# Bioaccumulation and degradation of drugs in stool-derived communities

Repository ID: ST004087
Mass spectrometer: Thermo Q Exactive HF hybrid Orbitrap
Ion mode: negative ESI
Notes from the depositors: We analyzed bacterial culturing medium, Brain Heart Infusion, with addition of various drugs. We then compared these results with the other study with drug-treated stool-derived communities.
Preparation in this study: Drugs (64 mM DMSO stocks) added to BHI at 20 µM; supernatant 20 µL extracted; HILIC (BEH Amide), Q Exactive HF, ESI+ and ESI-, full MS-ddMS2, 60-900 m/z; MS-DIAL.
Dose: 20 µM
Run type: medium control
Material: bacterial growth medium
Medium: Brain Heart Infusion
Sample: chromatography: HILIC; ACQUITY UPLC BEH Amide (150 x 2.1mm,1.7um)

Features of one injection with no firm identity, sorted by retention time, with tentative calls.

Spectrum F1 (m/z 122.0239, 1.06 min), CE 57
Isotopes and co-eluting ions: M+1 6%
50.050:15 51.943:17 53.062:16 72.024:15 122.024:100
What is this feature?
Ion formula probably C6H4NO2-.

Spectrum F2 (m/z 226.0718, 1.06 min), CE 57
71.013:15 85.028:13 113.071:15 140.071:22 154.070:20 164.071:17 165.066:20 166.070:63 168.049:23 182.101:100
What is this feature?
Ion formula probably C10H12NO5-. Another ion of the same compound would help confirm this. The spectrum may be mixed.

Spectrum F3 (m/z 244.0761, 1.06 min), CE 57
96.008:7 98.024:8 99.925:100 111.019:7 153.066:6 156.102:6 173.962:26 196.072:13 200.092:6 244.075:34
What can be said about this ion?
Ion C9H14N3O3S-, likely [M-H]- of C9H15N3O3S; structure open. Much of the strong signal is not assigned to this ion.

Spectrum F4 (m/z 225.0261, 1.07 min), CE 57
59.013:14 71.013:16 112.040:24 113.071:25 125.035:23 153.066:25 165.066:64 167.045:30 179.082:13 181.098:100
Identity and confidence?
No confident formula. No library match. The spectrum may be mixed.

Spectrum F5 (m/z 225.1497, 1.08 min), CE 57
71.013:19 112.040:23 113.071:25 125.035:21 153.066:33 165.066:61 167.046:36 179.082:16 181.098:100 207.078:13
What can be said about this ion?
No confident formula. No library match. The spectrum may be mixed.

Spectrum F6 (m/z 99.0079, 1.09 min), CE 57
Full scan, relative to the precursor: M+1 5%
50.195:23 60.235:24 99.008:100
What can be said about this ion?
The ion is C4H3O3-. Another ion of the same compound would help confirm this.

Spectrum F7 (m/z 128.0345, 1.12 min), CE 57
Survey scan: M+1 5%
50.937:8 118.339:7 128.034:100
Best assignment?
The ion is C5H6NO3-. This scan alone may not settle the call.

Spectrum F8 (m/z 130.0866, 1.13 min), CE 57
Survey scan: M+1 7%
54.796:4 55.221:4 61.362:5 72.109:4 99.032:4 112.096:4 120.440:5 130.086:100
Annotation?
The ion is C6H12NO2-. May be an in-source fragment.

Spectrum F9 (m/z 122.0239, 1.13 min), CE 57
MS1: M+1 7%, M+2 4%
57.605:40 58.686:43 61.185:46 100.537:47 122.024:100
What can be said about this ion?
Ion formula probably C6H4NO2-. This scan alone may not settle the call. Much of the strong signal is not assigned to this ion.

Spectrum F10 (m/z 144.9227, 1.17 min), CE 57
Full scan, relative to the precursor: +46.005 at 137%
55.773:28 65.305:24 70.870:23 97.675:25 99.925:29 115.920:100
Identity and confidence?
Reads as inorganic or metal-containing ion.

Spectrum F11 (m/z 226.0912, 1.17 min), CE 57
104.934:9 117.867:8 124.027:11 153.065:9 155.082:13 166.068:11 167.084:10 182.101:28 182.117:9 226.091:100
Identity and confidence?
Ion formula probably C7H16NO7-. This scan alone may not settle the call.

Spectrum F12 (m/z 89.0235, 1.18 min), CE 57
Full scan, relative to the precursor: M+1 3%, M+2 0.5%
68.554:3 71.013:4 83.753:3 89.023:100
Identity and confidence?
The ion is C3H5O3-. This scan alone may not settle the call.

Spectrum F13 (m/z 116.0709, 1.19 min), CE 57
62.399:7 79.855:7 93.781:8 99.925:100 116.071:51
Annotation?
The ion is C5H10NO2-. This scan alone may not settle the call. The spectrum may be mixed.

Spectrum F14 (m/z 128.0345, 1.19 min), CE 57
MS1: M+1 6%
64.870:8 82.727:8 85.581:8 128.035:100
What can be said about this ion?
The ion is C5H6NO3-. This scan alone may not settle the call.

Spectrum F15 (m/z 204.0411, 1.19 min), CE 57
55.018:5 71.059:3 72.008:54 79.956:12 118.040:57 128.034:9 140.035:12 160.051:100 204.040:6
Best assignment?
Ion C9H6N3O3-, likely [M-H]- of C9H7N3O3; structure open. The spectrum may be mixed.
Peak assignments: 55.018 = C3H3O-; 72.008 = C2H2NO2-; 118.040 = C6H4N3- (C3H2O3 lost); 160.051 = C8H6N3O- (CO2 lost); 204.040 = precursor

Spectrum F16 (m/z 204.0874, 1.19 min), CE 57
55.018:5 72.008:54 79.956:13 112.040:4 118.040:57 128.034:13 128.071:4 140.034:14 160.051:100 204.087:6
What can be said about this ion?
The ion is C8H14NO5-. Much of the strong signal is not assigned to this ion. The spectrum may be mixed.

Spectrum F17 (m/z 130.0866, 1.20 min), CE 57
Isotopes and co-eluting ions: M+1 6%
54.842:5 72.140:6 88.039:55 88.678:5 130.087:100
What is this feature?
Ion C6H12NO2-, likely [M-H]- of C6H13NO2; structure open. Likely class: Carboxylic acids and derivatives. This scan alone may not settle the call.
Structure candidates for C6H13NO2 [M-H]-, most likely first: 38% 2-(propan-2-ylamino)propanoic acid, CC(C)NC(C)C(=O)O; 4% 2-(propylamino)propanoic acid, CCCNC(C)C(=O)O; 58% not listed
Peak assignments: 88.039 = C3H6NO2- (C3H6 lost); 130.087 = precursor

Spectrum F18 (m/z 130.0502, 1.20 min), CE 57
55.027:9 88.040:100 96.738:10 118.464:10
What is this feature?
The ion is C5H8NO3-. This scan alone may not settle the call. The spectrum may be mixed.
Structure candidates for C5H9NO3 [M-H]-, most likely first: 20% N-acetylalanine, CC(=O)NC(C)C(=O)O; 7% N-Acetyl-beta-alanine, CC(=O)NCCC(=O)O; 73% not listed
Peak assignments: 88.040 = C3H6NO2- (C2H2O lost)

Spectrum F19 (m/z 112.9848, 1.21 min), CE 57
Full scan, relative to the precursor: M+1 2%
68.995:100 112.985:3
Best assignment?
[M-H]- of C2HF3O2, probably Trifluoroacetic acid, O=C(O)C(F)(F)F. Likely class: Carboxylic acids and derivatives. This scan alone may not settle the call.
Structure candidates for C2HF3O2 [M-H]-, most likely first: 78% Trifluoroacetic acid, O=C(O)C(F)(F)F; 22% not listed
Peak assignments: 68.995 = CF3- (CO2 lost); 112.985 = precursor

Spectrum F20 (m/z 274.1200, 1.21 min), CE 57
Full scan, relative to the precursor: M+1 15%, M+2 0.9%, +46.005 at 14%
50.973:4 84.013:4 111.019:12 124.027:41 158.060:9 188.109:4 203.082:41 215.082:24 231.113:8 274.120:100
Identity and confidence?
[M-H]- of C14H17N3O3; probably Cyclo(S-Phe-S-Gln), NC(=O)CCC1NC(=O)C(Cc2ccccc2)NC1=O or a near isomer. Likely class: Carboxylic acids and derivatives.
Structure candidates for C14H17N3O3 [M-H]-, most likely first: 71% Cyclo(S-Phe-S-Gln), NC(=O)CCC1NC(=O)C(Cc2ccccc2)NC1=O; 29% not listed
Peak assignments: 111.019 = C4H3N2O2-; 158.060 = C10H8NO-; 203.082 = C11H11N2O2- (C3H5NO lost); 215.082 = C12H11N2O2- (C2H5NO lost); 231.113 = C13H15N2O2- (HNCO lost); 274.120 = precursor

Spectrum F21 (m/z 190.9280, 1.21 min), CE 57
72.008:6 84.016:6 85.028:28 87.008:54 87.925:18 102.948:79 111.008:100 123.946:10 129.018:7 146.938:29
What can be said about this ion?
Reads as inorganic or metal-containing ion. The spectrum may be mixed.

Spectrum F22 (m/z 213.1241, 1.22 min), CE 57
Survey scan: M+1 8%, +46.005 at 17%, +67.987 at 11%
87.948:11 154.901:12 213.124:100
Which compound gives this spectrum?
Ion formula probably C10H17N2O3-. This scan alone may not settle the call.

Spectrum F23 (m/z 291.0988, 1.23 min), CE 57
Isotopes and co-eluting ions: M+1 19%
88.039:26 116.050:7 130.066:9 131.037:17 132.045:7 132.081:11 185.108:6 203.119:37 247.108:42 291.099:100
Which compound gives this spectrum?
Ion formula probably C14H15N2O5-.
Peak assignments: 88.039 = C3H6NO2-; 116.050 = C8H6N-; 130.066 = C9H8N-; 132.045 = C8H6NO-; 132.081 = C9H10N-; 185.108 = C12H13N2-; 203.119 = C12H15N2O- (C2O4 lost); 247.108 = C13H15N2O3- (CO2 lost); 291.099 = precursor

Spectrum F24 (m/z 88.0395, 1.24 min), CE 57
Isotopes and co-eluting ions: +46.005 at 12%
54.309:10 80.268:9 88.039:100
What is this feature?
Ion formula probably C3H6NO2-. May be an in-source fragment.

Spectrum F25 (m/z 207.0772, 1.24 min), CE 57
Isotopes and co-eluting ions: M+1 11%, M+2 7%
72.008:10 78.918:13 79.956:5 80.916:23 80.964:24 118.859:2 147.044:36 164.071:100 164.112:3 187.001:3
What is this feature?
[M-H]- of C10H12N2O3, probably N-carbamoylphenylalanine, NC(=O)NC(Cc1ccccc1)C(=O)O. Likely class: Carboxylic acids and derivatives.
Structure candidates for C10H12N2O3 [M-H]-, most likely first: 77% N-carbamoylphenylalanine, NC(=O)NC(Cc1ccccc1)C(=O)O; 23% not listed
Peak assignments: 72.008 = C2H2NO2-; 147.044 = C9H7O2- from *C(Cc1ccccc1)C(=O)O; 164.071 = C9H10NO2- (HNCO lost)

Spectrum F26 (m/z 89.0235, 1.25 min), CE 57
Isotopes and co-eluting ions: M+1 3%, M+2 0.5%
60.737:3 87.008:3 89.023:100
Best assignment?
The ion is C3H5O3-. This scan alone may not settle the call.

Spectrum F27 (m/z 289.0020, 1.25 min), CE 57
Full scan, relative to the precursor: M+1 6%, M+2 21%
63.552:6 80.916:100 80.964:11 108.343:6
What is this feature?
Ion formula probably C10H12BrN2O3-. What was isolated is the M+2 isotope of that ion.

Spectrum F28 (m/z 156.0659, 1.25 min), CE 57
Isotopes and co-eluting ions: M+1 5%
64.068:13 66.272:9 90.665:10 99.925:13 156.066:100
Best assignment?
Ion formula probably C7H10NO3-. This scan alone may not settle the call.

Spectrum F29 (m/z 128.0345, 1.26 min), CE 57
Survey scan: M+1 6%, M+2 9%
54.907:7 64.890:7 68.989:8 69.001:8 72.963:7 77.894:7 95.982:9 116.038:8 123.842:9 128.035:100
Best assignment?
Ion formula probably C5H6NO3-. This scan alone may not settle the call.

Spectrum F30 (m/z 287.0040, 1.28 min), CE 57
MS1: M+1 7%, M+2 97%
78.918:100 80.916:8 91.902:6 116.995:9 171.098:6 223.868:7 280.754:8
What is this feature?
[M-H]- of C10H13BrN2O3; best candidate, uncertain: Propallylonal, C=C(Br)CC1(C(C)C)C(=O)NC(=O)NC1=O. This scan alone may not settle the call.
Structure candidates for C10H13BrN2O3 [M-H]-, most likely first: 61% Propallylonal, C=C(Br)CC1(C(C)C)C(=O)NC(=O)NC1=O; 39% not listed
Peak assignments: 78.918 = Br-
